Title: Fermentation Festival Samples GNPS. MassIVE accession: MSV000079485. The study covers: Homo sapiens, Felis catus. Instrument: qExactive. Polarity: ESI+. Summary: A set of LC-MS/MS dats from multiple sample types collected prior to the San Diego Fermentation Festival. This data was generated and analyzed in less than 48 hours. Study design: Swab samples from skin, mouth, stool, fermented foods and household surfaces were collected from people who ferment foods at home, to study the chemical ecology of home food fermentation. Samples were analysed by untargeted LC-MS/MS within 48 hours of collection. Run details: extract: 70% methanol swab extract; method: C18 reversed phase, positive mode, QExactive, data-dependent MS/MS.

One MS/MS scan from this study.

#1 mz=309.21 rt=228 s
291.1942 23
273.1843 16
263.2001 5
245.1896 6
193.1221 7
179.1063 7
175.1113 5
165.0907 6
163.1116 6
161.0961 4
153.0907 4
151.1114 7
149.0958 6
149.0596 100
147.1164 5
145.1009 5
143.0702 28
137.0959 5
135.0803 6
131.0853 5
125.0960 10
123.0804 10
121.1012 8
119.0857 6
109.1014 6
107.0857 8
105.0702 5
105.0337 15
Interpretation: By mass alone: 147.1164 C11H15+, 131.0853 C10H11+, 121.1012 C9H13+, 119.0857 C9H11+, 109.1014 C8H13+, 107.0857 C8H11+, 105.0702 C8H9+. No confident formula. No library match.
